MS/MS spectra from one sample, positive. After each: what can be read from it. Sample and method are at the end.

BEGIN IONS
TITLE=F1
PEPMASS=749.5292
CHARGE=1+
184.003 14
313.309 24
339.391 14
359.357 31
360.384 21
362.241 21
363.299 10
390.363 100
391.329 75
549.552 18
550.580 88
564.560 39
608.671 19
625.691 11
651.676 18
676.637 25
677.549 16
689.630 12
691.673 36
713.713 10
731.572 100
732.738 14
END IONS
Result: Ion formula probably C40H78O10P+. This scan alone may not settle the call. Much of the strong signal is not assigned to this ion. It comes off at 47.2 min.

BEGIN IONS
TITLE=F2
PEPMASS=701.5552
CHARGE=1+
184.001 100 C3H7NO6P+
641.488 3
642.518 12
683.612 13
701.545 7
END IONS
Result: Likely formula C39H77N2O6P ([M+H]+, ion C39H78N2O6P+). It comes off at 47.2 min.

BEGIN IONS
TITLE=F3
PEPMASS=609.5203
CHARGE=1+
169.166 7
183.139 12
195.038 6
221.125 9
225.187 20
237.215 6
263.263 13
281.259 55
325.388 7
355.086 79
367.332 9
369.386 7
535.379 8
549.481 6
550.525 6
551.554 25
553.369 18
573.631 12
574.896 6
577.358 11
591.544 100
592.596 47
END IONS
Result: Ion formula probably C41H69O3+. Another ion of the same compound would help confirm this. Much of the strong signal is not assigned to this ion. It comes off at 47.3 min.

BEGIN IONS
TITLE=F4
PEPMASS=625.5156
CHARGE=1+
91.054 27 C7H7+
93.070 20 C7H9+
95.085 47 C7H11+
97.101 10 C7H13+
105.070 23 C8H9+
107.085 13 C8H11+
109.101 26 C8H13+
117.070 21 C9H9+
119.085 29 C9H11+
121.101 19 C9H13+
123.117 13 C9H15+
131.085 28 C10H11+
133.101 19 C10H13+
135.117 14 C10H15+
143.085 10 C11H11+
145.101 17 C11H13+
159.117 13 C12H15+
201.164 14 C15H21+
339.289 27 C21H39O3+
341.304 100 C21H41O3+
395.315 10 C24H43O4+
625.519 66 C41H69O4+ (precursor)
END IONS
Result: Ion formula probably C41H69O4+. It comes off at 47.3 min.

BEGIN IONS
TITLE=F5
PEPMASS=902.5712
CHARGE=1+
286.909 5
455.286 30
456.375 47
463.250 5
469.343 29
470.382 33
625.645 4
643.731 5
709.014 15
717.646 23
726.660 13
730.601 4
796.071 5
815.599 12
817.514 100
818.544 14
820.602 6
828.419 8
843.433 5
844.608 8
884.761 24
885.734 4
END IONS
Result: Ion formula probably C47H85NO13P+. This scan alone may not settle the call. It comes off at 47.4 min.

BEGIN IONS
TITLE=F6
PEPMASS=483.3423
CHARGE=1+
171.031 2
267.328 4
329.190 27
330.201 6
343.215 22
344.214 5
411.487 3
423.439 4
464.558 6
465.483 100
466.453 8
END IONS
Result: Composition C29H48NaO4+; not identified further. This scan alone may not settle the call. It comes off at 47.5 min.

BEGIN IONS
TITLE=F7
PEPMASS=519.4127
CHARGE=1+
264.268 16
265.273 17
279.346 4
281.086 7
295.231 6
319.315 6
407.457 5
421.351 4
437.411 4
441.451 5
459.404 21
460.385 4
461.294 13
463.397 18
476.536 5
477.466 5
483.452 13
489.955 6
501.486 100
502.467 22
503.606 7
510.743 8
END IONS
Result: Ion formula probably C31H55N2O4+. This scan alone may not settle the call. It comes off at 47.5 min.

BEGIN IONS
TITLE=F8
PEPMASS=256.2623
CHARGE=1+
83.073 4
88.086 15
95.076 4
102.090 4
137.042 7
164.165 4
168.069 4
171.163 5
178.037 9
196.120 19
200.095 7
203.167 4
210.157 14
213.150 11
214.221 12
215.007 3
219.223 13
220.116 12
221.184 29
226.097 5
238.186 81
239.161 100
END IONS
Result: Composition C16H34NO+; not identified further. This scan alone may not settle the call. Much of the strong signal is not assigned to this ion. It comes off at 47.5 min.

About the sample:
Organism: Homo sapiens
Mass spectrometer: LTQ Orbitrap Velos
Treatment: MERS-CoV delta35 mutant infection
Time: 3 hours
Method: lipidomics, positive mode
Material: Calu-3 2B4 cells
Dataset: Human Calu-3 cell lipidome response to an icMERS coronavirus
